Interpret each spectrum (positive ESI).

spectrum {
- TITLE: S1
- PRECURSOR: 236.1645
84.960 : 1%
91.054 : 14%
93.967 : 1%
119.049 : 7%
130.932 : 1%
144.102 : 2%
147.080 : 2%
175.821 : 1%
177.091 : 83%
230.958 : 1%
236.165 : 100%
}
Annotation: C14H22NO2+; most likely C14H22NO2 as [M]+. No structure assigned. Estimated probability 0.81. It comes off at 3.0 min.
Assigned peaks: 91.054 C7H7+; 119.049 C8H7O+; 177.091 C11H13O2+ (loss of C3H9N); 236.165 C14H22NO2+ precursor
Chance of each structure for C14H22NO2 [M]+: trimethyl-(4-oxo-4-phenylmethoxybutyl)azanium, C[N+](C)(C)CCCC(=O)OCc1ccccc1, p=0.30; CC(C[N+](C)(C)C)OC(=O)Cc1ccccc1 (in silico), p=0.06; none of these, p=0.64

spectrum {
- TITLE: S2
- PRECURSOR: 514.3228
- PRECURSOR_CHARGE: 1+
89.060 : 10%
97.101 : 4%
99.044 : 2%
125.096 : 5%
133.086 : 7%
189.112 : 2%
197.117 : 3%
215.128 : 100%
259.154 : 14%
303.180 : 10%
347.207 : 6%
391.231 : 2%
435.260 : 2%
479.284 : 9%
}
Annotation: C23H48NO11+; most likely C23H44O11 as [M+NH4]+. No structure assigned. Estimated probability 0.88. It comes off at 6.6 min.
Assigned peaks: 89.060 C4H9O2+; 125.096 C8H13O+; 133.086 C6H13O3+; 215.128 C11H19O4+; 259.154 C13H23O5+; 479.284 C23H43O10+ (loss of H2O + NH3)
Chance of each structure for C23H44O11 [M+NH4]+: O=C(O)CCCCCCCC(=O)OCCOCCOCCOCCOCCOCCOCCO (in silico), p=0.15; O=C(CCCCCCCC(=O)OCCOCCOCCOCCO)OCCOCCOCCO (in silico), p=0.07; none of these, p=0.78

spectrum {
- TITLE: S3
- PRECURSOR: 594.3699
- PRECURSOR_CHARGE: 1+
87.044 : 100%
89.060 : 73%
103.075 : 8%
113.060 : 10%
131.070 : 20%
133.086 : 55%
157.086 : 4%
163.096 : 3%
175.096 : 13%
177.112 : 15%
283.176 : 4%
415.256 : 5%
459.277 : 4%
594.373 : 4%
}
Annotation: C25H56NO14+; most likely C25H52O14 as [M+NH4]+. No structure assigned. Estimated probability 0.80. It comes off at 4.6 min.
Assigned peaks: 87.044 C4H7O2+; 89.060 C4H9O2+; 103.075 C5H11O2+; 113.060 C6H9O2+; 131.070 C6H11O3+; 133.086 C6H13O3+; 175.096 C8H15O4+; 177.112 C8H17O4+; 594.373 C25H56NO14+ precursor

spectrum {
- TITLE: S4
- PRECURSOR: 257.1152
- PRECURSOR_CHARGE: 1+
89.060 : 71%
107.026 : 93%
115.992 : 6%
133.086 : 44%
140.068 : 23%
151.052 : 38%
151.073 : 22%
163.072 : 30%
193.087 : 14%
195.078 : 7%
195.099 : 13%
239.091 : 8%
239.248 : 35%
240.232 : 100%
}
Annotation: Tentative composition C10H22ClO5+. Estimated probability 0.78. It comes off at 4.1 min.
Assigned peaks: 89.060 C4H9O2+; 107.026 C4H8ClO+; 133.086 C6H13O3+; 151.052 C6H12ClO2+; 195.078 C8H16ClO3+ (loss of C2H6O2)

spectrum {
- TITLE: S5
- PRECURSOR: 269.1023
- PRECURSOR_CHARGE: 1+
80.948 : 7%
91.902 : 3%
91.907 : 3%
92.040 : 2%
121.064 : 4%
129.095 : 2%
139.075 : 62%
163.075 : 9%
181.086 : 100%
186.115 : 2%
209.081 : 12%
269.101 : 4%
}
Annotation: C13H17O6+; most likely C13H16O6 as [M+H]+. No structure assigned. Estimated probability 0.78. It comes off at 6.2 min.
Assigned peaks: 139.075 C8H11O2+; 163.075 C10H11O2+; 181.086 C10H13O3+ (loss of C3H4O3); 209.081 C11H13O4+ (loss of C2H4O2); 269.101 C13H17O6+ precursor

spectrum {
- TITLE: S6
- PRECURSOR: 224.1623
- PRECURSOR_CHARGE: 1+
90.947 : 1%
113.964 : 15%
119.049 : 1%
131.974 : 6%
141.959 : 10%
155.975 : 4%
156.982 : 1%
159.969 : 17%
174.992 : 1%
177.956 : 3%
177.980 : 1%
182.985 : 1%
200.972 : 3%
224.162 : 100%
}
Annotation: Likely inorganic or metal-containing ion. Estimated probability 0.80. It comes off at 6.0 min.

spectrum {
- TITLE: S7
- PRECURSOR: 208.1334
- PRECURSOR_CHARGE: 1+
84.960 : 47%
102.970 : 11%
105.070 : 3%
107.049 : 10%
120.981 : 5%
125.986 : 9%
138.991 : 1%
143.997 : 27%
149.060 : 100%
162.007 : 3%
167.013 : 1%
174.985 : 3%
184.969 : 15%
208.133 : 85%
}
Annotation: Tentative composition C12H18NO2+. The call may need more than this one scan. Estimated probability 0.84. It comes off at 1.5 min.
Assigned peaks: 107.049 C7H7O+; 149.060 C9H9O2+ (loss of C3H9N); 208.133 C12H18NO2+ precursor

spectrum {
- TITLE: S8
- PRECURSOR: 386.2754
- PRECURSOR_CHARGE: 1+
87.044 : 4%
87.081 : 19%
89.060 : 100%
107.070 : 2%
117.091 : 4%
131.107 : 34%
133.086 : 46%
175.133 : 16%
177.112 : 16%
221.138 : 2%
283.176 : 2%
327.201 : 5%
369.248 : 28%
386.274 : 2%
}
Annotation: Tentatively CCCOCCOCCOCCOCCOCCOCCOCCO (C17H36O8, [M+NH4]+). Class: Organooxygen compounds. Estimated probability 0.63. It comes off at 5.4 min.
Assigned peaks: 87.081 C5H11O+; 89.060 C4H9O2+; 117.091 C6H13O2+; 131.107 C7H15O2+; 133.086 C6H13O3+; 175.133 C9H19O3+; 177.112 C8H17O4+; 327.201 C14H31O8+ (loss of C3H9N); 369.248 C17H37O8+ (loss of NH3); 386.274 C17H40NO8+ precursor
Chance of each structure for C17H36O8 [M+NH4]+: CCCOCCOCCOCCOCCOCCOCCOCCO, p=0.63; CC(C)OCCOCCOCCOCCOCCOCCOCCO, p=0.06; none of these, p=0.31

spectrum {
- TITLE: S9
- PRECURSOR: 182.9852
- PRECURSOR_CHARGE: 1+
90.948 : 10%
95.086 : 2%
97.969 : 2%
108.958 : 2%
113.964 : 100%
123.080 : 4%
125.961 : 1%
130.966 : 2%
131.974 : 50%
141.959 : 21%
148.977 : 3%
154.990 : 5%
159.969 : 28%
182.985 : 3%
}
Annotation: Likely inorganic or metal-containing ion. Estimated probability 0.80. It comes off at 4.2 min.

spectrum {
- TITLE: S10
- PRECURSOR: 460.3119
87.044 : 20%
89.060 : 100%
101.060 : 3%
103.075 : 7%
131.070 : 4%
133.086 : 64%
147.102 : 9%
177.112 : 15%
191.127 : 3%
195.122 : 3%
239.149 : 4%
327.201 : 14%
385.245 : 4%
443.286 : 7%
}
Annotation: Tentatively PEG-10EO, CCOCCOCCOCCOCCOCCOCCOCCOCCOCCO (C20H42O10, [M+NH4]+). Class: Organooxygen compounds. Estimated probability 0.51. It comes off at 4.7 min.
Assigned peaks: 87.044 C4H7O2+; 89.060 C4H9O2+; 103.075 C5H11O2+; 131.070 C6H11O3+; 133.086 C6H13O3+; 147.102 C7H15O3+; 177.112 C8H17O4+; 327.201 C14H31O8+; 443.286 C20H43O10+ (loss of NH3)
Chance of each structure for C20H42O10 [M+NH4]+: PEG-10EO, CCOCCOCCOCCOCCOCCOCCOCCOCCOCCO, p=0.51; none of these, p=0.49

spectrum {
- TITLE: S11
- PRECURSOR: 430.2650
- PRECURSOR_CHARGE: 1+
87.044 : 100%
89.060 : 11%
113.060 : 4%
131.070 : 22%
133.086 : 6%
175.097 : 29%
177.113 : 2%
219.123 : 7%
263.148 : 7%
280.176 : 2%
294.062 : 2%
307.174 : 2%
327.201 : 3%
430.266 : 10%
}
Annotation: Tentative composition C18H40NO10+. Estimated probability 0.71. It comes off at 4.1 min.
Assigned peaks: 87.044 C4H7O2+; 89.060 C4H9O2+; 131.070 C6H11O3+; 133.086 C6H13O3+; 175.097 C8H15O4+; 219.123 C10H19O5+; 430.266 C18H40NO10+ precursor

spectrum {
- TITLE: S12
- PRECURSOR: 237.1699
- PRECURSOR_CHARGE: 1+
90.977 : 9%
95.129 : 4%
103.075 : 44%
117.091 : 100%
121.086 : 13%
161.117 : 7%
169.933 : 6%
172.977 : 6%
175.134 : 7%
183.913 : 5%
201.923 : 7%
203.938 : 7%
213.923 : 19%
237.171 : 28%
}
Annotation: Tentative composition C11H25O5+. The call may need more than this one scan. Estimated probability 0.84. It comes off at 3.9 min.
Assigned peaks: 103.075 C5H11O2+; 117.091 C6H13O2+; 121.086 C5H13O3+; 161.117 C8H17O3+ (loss of C3H8O2); 175.134 C9H19O3+ (loss of C2H6O2); 237.171 C11H25O5+ precursor
Chance of each structure for C11H24O5 [M+H]+: CC(O)COC(C)COC(C)COCCO, p=0.21; CC(CO)OCC(C)OCC(C)OCCO (in silico), p=0.04; none of these, p=0.75

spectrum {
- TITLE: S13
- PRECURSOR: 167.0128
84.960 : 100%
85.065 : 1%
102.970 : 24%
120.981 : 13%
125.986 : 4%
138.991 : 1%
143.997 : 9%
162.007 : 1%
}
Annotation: Likely inorganic or metal-containing ion. Estimated probability 0.80. It comes off at 4.3 min.

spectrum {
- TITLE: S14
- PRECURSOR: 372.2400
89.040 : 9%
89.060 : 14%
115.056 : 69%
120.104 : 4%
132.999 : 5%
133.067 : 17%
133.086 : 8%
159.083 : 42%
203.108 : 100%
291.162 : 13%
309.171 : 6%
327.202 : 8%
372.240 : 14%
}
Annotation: By mass alone: 133.086 C6H13O3+, 89.060 C4H9O2+. It comes off at 2.9 min.

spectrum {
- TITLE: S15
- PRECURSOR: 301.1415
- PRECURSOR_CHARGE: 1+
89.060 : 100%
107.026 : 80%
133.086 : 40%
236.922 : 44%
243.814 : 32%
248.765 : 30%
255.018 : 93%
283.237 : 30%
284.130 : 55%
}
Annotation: Tentative composition C12H26ClO6+. Another ion of the same compound would help confirm this. It comes off at 4.5 min.

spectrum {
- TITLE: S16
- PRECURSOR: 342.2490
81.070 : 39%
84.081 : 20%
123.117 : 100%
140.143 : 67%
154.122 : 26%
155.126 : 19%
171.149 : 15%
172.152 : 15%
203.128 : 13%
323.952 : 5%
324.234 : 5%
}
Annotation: Tentative composition C15H36NO7+. The call may need more than this one scan. Estimated probability 0.51. It comes off at 6.4 min.
Assigned peaks: 81.070 C6H9+; 123.117 C9H15+; 154.122 C9H16NO+

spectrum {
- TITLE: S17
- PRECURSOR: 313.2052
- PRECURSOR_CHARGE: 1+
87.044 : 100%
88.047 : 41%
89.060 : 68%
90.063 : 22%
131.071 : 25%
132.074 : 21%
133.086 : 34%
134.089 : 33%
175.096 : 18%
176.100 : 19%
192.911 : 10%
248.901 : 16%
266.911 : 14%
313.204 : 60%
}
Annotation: C13H30NO7+; most likely C13H26O7 as [M+NH4]+. No structure assigned. The selected precursor is its M+1 isotope peak. Estimated probability 0.87. It comes off at 4.0 min.

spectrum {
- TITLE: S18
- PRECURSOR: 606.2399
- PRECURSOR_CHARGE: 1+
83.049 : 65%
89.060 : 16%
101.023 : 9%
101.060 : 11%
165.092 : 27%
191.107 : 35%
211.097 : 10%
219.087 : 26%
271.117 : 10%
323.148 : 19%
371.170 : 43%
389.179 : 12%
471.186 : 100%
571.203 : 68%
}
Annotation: Precursor loses H2O + NH3 to 571.203. By mass alone: 101.060 C5H9O2+, 101.023 C4H5O3+, 89.060 C4H9O2+, 83.049 C5H7O+. It comes off at 6.3 min.

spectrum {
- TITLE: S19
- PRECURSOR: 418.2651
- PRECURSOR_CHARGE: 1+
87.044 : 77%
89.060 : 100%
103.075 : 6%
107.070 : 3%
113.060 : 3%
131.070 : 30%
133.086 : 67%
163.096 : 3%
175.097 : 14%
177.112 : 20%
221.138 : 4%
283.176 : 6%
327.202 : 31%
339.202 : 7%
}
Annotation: C17H40NO10+; most likely C17H36O10 as [M+NH4]+. No structure assigned. Estimated probability 0.81. It comes off at 3.7 min.
Assigned peaks: 87.044 C4H7O2+; 89.060 C4H9O2+; 103.075 C5H11O2+; 131.070 C6H11O3+; 133.086 C6H13O3+; 175.097 C8H15O4+; 177.112 C8H17O4+; 221.138 C10H21O5+; 283.176 C12H27O7+; 327.202 C14H31O8+ (loss of C3H9NO2); 339.202 C15H31O8+ (loss of C2H9NO2)

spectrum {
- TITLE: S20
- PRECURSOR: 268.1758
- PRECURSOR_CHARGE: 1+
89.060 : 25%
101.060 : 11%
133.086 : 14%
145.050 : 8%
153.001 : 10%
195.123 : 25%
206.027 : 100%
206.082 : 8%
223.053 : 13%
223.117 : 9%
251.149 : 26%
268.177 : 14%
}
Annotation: Ion formula C11H26NO6+; adduct and structure open. A better scan would help confirm this. It comes off at 2.7 min.

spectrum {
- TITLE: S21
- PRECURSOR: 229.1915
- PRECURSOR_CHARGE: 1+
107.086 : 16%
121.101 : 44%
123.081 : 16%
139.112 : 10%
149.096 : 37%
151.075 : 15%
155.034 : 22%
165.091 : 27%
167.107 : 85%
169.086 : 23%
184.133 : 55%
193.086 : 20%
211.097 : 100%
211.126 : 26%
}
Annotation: Precursor loses C2H7N to 184.133. By mass alone: 139.112 C9H15O+, 121.101 C9H13+, 107.086 C8H11+. It comes off at 4.9 min.

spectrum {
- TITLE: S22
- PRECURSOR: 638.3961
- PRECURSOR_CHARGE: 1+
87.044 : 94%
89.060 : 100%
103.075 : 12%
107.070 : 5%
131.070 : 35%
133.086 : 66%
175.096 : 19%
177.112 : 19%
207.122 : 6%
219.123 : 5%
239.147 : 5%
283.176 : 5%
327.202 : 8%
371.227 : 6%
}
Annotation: C27H60NO15+; most likely C27H56O15 as [M+NH4]+. No structure assigned. Estimated probability 0.71. It comes off at 4.7 min.
Assigned peaks: 87.044 C4H7O2+; 89.060 C4H9O2+; 103.075 C5H11O2+; 107.070 C4H11O3+; 131.070 C6H11O3+; 133.086 C6H13O3+; 175.096 C8H15O4+; 177.112 C8H17O4+; 207.122 C9H19O5+; 219.123 C10H19O5+; 283.176 C12H27O7+; 327.202 C14H31O8+; 371.227 C16H35O9+

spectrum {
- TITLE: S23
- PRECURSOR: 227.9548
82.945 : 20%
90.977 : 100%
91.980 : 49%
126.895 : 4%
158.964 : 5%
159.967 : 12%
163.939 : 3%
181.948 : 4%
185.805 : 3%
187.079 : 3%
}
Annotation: Likely inorganic or metal-containing ion. Estimated probability 0.80. It comes off at 0.6 min.

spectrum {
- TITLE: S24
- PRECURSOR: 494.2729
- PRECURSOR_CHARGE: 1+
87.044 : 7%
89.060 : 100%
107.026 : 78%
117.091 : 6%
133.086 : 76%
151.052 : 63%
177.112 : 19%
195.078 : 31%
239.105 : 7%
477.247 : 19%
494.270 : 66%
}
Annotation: Tentatively OCCOCCOCCOCCOCCOCCOCCOCCOCCOCCCl (C20H41ClO10, [M+NH4]+). Class: Organooxygen compounds. Estimated probability 0.67. It comes off at 5.5 min.
Assigned peaks: 87.044 C4H7O2+; 89.060 C4H9O2+; 107.026 C4H8ClO+; 117.091 C6H13O2+; 133.086 C6H13O3+; 151.052 C6H12ClO2+; 177.112 C8H17O4+; 195.078 C8H16ClO3+; 239.105 C10H20ClO4+; 477.247 C20H42ClO10+ (loss of NH3); 494.270 C20H45ClNO10+ precursor
Chance of each structure for C20H41ClO10 [M+NH4]+: OCCOCCOCCOCCOCCOCCOCCOCCOCCOCCCl, p=0.67; none of these, p=0.33

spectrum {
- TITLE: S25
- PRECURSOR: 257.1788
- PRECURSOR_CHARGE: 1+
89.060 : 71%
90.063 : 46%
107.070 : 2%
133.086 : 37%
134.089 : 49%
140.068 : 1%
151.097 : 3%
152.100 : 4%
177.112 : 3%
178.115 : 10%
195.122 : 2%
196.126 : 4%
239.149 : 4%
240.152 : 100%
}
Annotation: Tentative composition C10H26NO6+. The selected precursor is its M+1 isotope peak. It comes off at 2.5 min.

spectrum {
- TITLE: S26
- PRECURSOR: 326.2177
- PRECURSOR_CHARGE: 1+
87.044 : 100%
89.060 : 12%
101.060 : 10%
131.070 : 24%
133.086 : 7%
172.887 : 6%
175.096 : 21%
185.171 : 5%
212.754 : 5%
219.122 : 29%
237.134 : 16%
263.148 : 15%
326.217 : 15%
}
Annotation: C14H32NO7+; most likely C14H28O7 as [M+NH4]+. No structure assigned. Estimated probability 0.76. It comes off at 3.5 min.
Assigned peaks: 87.044 C4H7O2+; 89.060 C4H9O2+; 101.060 C5H9O2+; 131.070 C6H11O3+; 133.086 C6H13O3+; 175.096 C8H15O4+; 237.134 C10H21O6+ (loss of C4H11NO); 263.148 C12H23O6+ (loss of C2H9NO); 326.217 C14H32NO7+ precursor

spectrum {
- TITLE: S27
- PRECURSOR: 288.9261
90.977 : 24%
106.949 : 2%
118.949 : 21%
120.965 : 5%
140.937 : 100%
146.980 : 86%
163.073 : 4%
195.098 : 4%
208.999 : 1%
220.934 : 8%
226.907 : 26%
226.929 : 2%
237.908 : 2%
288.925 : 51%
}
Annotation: Likely inorganic or metal-containing ion. Estimated probability 0.80. It comes off at 3.3 min.

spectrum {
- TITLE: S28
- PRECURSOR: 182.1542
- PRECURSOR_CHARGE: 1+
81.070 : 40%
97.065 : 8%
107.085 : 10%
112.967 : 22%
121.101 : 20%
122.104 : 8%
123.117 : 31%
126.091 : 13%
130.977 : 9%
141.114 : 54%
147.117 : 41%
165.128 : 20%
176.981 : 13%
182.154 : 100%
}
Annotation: Ion formula C11H20NO+; adduct and structure open. Estimated probability 0.99. It comes off at 5.6 min.
Assigned peaks: 81.070 C6H9+; 97.065 C6H9O+ (loss of C5H11N); 107.085 C8H11+ (loss of C3H9NO); 121.101 C9H13+ (loss of C2H7NO); 123.117 C9H15+ (loss of C2H5NO); 126.091 C7H12NO+ (loss of C4H8); 147.117 C11H15+ (loss of H2O + NH3); 165.128 C11H17O+ (loss of NH3); 182.154 C11H20NO+ precursor

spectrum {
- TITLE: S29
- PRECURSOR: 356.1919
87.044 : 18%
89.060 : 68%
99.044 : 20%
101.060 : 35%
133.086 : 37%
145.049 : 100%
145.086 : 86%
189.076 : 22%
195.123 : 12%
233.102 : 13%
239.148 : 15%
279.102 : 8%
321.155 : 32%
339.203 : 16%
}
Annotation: Tentative composition C14H30NO9+. Estimated probability 0.51. It comes off at 3.7 min.
Assigned peaks: 87.044 C4H7O2+; 89.060 C4H9O2+; 99.044 C5H7O2+; 101.060 C5H9O2+; 133.086 C6H13O3+; 145.049 C6H9O4+; 145.086 C7H13O3+; 189.076 C8H13O5+; 195.123 C8H19O5+; 239.148 C10H23O6+; 321.155 C14H25O8+ (loss of H2O + NH3)

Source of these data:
Instrument: Q Exactive
Run type: blank
Method: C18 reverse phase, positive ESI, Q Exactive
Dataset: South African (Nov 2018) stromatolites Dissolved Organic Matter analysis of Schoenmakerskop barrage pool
